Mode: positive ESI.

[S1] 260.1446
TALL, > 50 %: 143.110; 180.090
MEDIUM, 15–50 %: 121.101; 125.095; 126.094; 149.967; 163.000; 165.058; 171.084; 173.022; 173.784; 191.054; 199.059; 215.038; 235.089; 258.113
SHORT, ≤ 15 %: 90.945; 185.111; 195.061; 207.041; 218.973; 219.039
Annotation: Precursor loses C2H5NO2 to 185.111. Low-mass fragments fit 121.101 C9H13+. No formula scored well. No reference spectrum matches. Elutes at 58 s.

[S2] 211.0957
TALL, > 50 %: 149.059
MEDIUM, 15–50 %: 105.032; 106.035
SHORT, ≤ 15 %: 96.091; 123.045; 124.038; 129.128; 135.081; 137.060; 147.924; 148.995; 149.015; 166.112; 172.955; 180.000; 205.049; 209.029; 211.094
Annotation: Likely 2-(2-Hydroxyethoxy)ethyl benzoate, O=C(OCCOCCO)c1ccccc1 (C11H14O4, [M+H]+). Likely class: Benzene and substituted derivatives. A better scan would help confirm this. (p = 0.77). Elutes at 71 s.
Annotated peaks: 105.032 C7H5O+ benzoyl; 137.060 C8H9O2+ (*COC(=O)c1ccccc1); 149.059 C9H9O2+ (*CCOC(=O)c1ccccc1); 211.094 precursor
Structure candidates for C11H14O4 [M+H]+, most likely first: 2-(2-Hydroxyethoxy)ethyl benzoate, O=C(OCCOCCO)c1ccccc1, p=0.77; other, p=0.23

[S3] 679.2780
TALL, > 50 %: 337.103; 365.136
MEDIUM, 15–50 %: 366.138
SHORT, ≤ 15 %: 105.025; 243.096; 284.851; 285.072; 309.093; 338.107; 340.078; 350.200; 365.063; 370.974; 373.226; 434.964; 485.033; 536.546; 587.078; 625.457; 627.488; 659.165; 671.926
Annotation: No formula scored well. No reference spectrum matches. Elutes at 73 s.

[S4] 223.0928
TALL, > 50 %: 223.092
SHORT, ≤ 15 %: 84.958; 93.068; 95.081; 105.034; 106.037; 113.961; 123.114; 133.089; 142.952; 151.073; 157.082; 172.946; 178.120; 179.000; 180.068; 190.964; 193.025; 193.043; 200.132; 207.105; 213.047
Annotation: Tentative composition C10H16NaO4+. A better scan would help confirm this. Elutes at 92 s.

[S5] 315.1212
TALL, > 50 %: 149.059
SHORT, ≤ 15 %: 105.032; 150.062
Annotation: Likely Diethylene glycol dibenzoate, O=C(OCCOCCOC(=O)c1ccccc1)c1ccccc1 (C18H18O5, [M+H]+). A better scan would help confirm this. (p = 0.79). Elutes at 104 s.
Annotated peaks: 105.032 C7H5O+ benzoyl; 149.059 C9H9O2+ (*CCOC(=O)c1ccccc1)
Structure candidates for C18H18O5 [M+H]+, most likely first: Diethylene glycol dibenzoate, O=C(OCCOCCOC(=O)c1ccccc1)c1ccccc1, p=0.79; other, p=0.21

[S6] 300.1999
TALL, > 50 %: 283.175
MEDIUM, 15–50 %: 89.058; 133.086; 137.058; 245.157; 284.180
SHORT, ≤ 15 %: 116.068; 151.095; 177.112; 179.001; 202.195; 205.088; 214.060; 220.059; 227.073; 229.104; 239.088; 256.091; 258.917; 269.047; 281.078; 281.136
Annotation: Tentative composition C12H30NO7+. A better scan would help confirm this. Elutes at 110 s.

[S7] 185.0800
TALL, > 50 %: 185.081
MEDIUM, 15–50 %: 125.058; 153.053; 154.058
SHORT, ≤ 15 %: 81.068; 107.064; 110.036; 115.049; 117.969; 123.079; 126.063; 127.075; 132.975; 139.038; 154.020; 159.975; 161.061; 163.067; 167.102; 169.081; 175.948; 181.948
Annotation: Tentative composition C9H13O4+. Elutes at 116 s.

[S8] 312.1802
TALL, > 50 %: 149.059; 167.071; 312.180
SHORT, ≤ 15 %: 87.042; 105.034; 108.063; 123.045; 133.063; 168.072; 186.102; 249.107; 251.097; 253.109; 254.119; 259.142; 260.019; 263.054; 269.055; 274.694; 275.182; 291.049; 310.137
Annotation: Tentative composition C16H26NO5+. A better scan would help confirm this. (p = 0.73). Elutes at 126 s.
Annotated peaks: 105.034 C7H5O+; 149.059 C9H9O2+; 167.071 C12H9N+•; 312.180 precursor

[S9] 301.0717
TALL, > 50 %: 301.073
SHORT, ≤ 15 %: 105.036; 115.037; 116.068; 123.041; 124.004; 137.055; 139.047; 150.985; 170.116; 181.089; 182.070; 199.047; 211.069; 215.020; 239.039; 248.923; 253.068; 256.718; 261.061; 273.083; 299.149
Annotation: Tentative composition C16H14ClN2O2+. A better scan would help confirm this. Elutes at 135 s.

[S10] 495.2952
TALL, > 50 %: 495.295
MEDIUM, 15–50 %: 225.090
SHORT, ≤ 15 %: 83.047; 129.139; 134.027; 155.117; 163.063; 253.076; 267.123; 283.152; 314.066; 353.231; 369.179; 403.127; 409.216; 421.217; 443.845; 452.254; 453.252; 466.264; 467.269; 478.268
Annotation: Ion formula C28H39N4O4+; adduct and structure open. A better scan would help confirm this. Elutes at 137 s.

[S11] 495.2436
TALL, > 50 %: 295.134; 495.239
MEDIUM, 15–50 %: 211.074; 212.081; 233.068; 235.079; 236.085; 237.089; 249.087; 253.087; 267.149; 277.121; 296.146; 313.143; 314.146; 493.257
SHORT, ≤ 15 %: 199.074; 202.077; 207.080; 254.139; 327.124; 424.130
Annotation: Tentative composition C20H40NaO12+. A better scan would help confirm this. Elutes at 156 s.

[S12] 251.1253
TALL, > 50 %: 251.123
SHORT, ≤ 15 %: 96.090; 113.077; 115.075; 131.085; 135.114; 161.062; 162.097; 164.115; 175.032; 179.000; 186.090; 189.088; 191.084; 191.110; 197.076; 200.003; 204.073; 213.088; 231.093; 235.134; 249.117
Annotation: Tentative composition C12H20NaO4+. Elutes at 163 s.

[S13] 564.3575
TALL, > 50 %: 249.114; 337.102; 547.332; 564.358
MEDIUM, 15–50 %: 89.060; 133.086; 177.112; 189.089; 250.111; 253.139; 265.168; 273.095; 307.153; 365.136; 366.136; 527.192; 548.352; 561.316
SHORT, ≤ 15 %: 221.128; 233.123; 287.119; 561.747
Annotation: Tentative composition C24H54NO13+. Elutes at 166 s.

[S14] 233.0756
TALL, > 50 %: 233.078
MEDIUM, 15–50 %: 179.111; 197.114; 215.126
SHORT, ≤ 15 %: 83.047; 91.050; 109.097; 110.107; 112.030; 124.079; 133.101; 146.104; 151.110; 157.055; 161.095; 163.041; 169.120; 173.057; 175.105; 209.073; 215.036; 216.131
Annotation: Low-mass fragments fit 133.101 C10H13+. No formula scored well. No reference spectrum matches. Elutes at 175 s.

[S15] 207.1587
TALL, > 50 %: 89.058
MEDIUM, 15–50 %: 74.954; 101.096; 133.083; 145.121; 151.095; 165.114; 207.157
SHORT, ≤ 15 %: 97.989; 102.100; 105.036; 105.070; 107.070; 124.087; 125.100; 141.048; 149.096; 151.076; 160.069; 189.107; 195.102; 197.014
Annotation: Ion formula C10H23O4+; adduct and structure open. Elutes at 182 s.

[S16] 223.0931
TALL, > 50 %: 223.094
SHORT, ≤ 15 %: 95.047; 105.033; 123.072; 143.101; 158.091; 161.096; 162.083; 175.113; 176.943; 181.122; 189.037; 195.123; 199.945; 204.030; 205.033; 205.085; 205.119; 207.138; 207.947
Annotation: Tentative composition C10H16NaO4+. A better scan would help confirm this. Elutes at 192 s.

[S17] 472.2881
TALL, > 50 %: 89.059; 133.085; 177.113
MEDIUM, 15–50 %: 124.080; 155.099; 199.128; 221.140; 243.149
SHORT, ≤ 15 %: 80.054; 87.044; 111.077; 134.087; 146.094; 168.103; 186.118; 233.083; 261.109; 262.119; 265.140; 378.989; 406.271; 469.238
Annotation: Ion formula C24H42NO8+; adduct and structure open. A better scan would help confirm this. (p = 0.91). Elutes at 196 s.
Annotated peaks: 87.044 C4H7O2+; 89.059 C4H9O2+; 133.085 C6H13O3+; 177.113 C11H15NO+•; 221.140 C13H19NO2+•; 233.083 C16H11NO+•

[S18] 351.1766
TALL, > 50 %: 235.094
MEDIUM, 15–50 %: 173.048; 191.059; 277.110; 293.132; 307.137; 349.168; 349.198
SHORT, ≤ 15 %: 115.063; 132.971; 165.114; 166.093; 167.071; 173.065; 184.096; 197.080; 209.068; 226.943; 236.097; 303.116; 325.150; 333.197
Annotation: Tentative composition C17H28NaO6+. A better scan would help confirm this. Elutes at 198 s.

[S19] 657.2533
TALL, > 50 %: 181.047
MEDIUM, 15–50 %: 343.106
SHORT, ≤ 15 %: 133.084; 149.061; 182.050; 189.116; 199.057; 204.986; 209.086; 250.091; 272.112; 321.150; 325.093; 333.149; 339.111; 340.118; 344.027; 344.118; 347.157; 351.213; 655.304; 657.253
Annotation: Tentative composition C34H41O13+. A better scan would help confirm this. (p = 0.81). Elutes at 215 s.
Annotated peaks: 181.047 C9H9O4+; 351.213 C20H31O5+; 657.253 precursor

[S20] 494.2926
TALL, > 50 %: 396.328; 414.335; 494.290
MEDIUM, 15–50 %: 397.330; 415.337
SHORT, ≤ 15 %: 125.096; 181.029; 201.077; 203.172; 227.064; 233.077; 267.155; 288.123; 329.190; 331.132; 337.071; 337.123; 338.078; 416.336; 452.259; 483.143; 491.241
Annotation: Tentative composition C27H44NO5S+. (p = 0.71). Elutes at 216 s.
Annotated peaks: 125.096 C8H13O+; 288.123 C13H22NO4S+; 329.190 C21H29OS+; 397.330 C27H43NO+•; 414.335 C27H44NO2+ (loss of SO3); 494.290 precursor

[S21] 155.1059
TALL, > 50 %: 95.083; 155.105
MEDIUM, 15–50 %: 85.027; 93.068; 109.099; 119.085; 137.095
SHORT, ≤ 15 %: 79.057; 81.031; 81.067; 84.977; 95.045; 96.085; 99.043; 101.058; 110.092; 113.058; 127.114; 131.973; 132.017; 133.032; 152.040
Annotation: Ion formula C9H15O2+; adduct and structure open. A better scan would help confirm this. Elutes at 217 s.

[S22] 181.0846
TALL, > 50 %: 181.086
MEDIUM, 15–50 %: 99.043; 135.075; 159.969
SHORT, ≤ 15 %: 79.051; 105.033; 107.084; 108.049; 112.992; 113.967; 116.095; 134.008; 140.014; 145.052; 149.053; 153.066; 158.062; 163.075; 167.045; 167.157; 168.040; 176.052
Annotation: Ion formula C10H13O3+; adduct and structure open. A better scan would help confirm this. Elutes at 220 s.

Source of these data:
Species: Homo sapiens
Mass spectrometer: maXis
Material: feces
Dataset: Danone fermentation study
Tags: fecal, fermentation, fermented foods
